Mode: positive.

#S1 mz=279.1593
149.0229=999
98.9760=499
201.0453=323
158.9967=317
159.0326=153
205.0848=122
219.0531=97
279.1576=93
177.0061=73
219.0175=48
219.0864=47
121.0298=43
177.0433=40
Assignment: Reads as calcium adduct ion (CaC10H27N2O4+). Estimated probability 0.73. Retention time: 79 s.

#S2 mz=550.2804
533.2531=999 C32H37O7+ (loss of NH3)
550.2757=466 precursor
119.0868=388 C9H11+
399.1751=73
265.1085=70 C14H17O5+
Assignment: Ion formula probably C32H40NO7+. Estimated probability 0.58. Retention time: 81 s.

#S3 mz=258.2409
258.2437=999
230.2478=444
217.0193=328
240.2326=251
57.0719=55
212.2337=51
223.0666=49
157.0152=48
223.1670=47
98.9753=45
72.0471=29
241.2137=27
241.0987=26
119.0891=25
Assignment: Neutral losses: H2O to 240.2326, CO to 230.2478. No confident formula. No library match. Retention time: 84 s.

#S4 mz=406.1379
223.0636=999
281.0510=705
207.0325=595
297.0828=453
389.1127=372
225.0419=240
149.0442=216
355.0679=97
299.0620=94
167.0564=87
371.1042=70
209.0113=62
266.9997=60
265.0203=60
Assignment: Reads as siloxane background ion. Estimated probability 0.95. Retention time: 87 s.

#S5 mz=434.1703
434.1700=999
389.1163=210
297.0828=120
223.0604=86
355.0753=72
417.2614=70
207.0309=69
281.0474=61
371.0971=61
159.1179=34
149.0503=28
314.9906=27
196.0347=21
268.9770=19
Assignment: Neutral losses: C2H7N to 389.1163. Small ions: 159.1179 C12H15+. No confident formula. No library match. Retention time: 88 s.

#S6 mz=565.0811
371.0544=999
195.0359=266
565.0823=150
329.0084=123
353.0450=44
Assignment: Tentative formulas, best first: C27H22N2O8PS+ 0.10. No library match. Retention time: 198 s.

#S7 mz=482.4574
264.2672=999 C18H34N+
464.4435=890 C30H58NO2+ (loss of H2O)
482.4626=185 precursor
282.2849=171
282.2696=142
446.4369=110 C30H56NO+ (loss of 2 H2O)
283.1708=108
133.0851=80
465.3694=75
283.1824=71
252.2640=69
383.3351=51
135.1180=45 C10H15+
Assignment: Tentatively the lipid Cer 30:1;O2 (C30H59NO3, [M+H]+). Estimated probability 0.63. Retention time: 336 s.

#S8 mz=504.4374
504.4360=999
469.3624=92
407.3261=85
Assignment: Composition C30H59NNaO3+; not identified further. This ion alone may not settle the call. Retention time: 336 s.

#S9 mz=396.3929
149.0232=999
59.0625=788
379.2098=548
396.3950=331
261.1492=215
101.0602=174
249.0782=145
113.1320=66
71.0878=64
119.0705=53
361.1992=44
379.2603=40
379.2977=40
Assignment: Small ions: 119.0705 C5H11O3+, 113.1320 C8H17+. No confident formula. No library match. Retention time: 358 s.

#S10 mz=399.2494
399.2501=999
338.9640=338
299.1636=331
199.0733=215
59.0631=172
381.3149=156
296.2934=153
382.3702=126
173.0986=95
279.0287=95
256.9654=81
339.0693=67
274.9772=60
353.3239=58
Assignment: Ion formula probably C18H40O7P+. Retention time: 421 s.

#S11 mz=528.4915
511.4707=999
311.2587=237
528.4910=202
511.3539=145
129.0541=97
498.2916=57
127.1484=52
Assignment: Neutral losses: NH3 to 511.4707. Small ions: 127.1484 C9H19+. No confident formula. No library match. Retention time: 447 s.

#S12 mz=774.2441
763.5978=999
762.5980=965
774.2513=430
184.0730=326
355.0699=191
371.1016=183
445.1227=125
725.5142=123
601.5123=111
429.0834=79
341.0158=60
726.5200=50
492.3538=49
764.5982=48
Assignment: Reads as siloxane background ion. This scan alone may not settle the call. Estimated probability 0.91. Retention time: 448 s.

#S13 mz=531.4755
419.3523=999 C27H47O3+ (loss of C8H16)
475.4146=884 C31H55O3+ (loss of C4H8)
149.0603=639 C9H9O2+
531.4828=373 precursor
167.0694=324 C9H11O3+
107.0485=245 C7H7O+
163.1145=169
195.0423=120
237.0796=77
451.4404=69
205.1173=52
475.4485=44 C32H59O2+ (loss of C3H4O)
Assignment: [M+H]+ of C35H62O3; probably Irganox 1076, CCCCCCCCCCCCCCCCCCOC(=O)CCc1cc(C(C)(C)C)c(O)c(C(C)(C)C)c1 or a near isomer. Class: Fatty Acyls. Estimated probability 0.76. Retention time: 494 s.
Structure candidates for C35H62O3 [M+H]+, most likely first: 0.76 Irganox 1076, CCCCCCCCCCCCCCCCCCOC(=O)CCc1cc(C(C)(C)C)c(O)c(C(C)(C)C)c1; 0.24 none of these

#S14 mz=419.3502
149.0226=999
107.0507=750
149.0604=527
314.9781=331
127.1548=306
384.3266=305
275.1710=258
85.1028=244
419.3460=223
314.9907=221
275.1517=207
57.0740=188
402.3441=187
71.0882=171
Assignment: Ion formula probably C27H47O3+. Possibly formed in the source. Retention time: 496 s.

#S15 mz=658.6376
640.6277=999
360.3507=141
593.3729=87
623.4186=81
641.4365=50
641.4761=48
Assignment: Neutral losses: H2O to 640.6277. Tentative formulas, best first: C40H84NO5+ 0.48. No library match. Retention time: 570 s.

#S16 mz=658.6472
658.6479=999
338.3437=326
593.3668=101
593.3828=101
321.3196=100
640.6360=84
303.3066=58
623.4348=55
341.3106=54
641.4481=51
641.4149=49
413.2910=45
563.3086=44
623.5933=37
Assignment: Neutral losses: H2O to 640.6360. No confident formula. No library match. Retention time: 592 s.

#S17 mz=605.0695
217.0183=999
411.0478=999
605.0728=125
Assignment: Tentative formulas, best first: C26H21O17+ 0.10. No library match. Retention time: 650 s.

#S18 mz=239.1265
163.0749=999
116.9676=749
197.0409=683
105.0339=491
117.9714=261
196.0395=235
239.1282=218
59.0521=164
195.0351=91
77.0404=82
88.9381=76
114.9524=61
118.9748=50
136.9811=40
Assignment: Likely formula C13H18O4 ([M+H]+, ion C13H19O4+). Retention time: 740 s.

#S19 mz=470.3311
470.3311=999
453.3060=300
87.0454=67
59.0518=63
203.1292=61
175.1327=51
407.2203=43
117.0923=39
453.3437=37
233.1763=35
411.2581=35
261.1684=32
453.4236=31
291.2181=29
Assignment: Neutral losses: NH3 to 453.3060, C3H9N to 411.2581. Small ions: 117.0923 C6H13O2+, 87.0454 C4H7O2+. Tentative formulas, best first: C22H48NO9+ 0.48. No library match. Retention time: 746 s.

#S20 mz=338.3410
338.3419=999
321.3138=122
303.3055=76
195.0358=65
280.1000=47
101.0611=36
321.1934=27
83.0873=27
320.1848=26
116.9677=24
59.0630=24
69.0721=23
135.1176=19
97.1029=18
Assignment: Likely the lipid FA 22:1 amide (C22H43NO, [M+H]+). Retention time: 862 s.

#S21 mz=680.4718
663.4521=999 C42H64O4P+ (loss of NH3)
607.3892=262 C38H56O4P+ (loss of C4H11N)
551.3257=207 C34H48O4P+ (loss of C8H19N)
495.2654=182 C30H40O4P+ (loss of C12H27N)
680.4795=142 precursor
Assignment: [M+NH4]+ of C42H63O4P; probably Tris(2,4-di-tert-butylphenyl)phosphate, CC(C)(C)c1ccc(OP(=O)(Oc2ccc(C(C)(C)C)cc2C(C)(C)C)Oc2ccc(C(C)(C)C)cc2C(C)(C)C)c(C(C)(C)C)c1 or a near isomer. Class: Organic phosphoric acids and derivatives. Estimated probability 0.78. Retention time: 987 s.
Structure candidates for C42H63O4P [M+NH4]+, most likely first: 0.41 Tris(2,4-di-tert-butylphenyl)phosphate, CC(C)(C)c1ccc(OP(=O)(Oc2ccc(C(C)(C)C)cc2C(C)(C)C)Oc2ccc(C(C)(C)C)cc2C(C)(C)C)c(C(C)(C)C)c1; 0.04 tris(3,5-ditert-butylphenyl) phosphate, CC(C)(C)c1cc(OP(=O)(Oc2cc(C(C)(C)C)cc(C(C)(C)C)c2)Oc2cc(C(C)(C)C)cc(C(C)(C)C)c2)cc(C(C)(C)C)c1; 0.55 none of these

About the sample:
Sample origin: Homo sapiens
Method: positive mode
Material: lipid standards
Run type: standard
Study: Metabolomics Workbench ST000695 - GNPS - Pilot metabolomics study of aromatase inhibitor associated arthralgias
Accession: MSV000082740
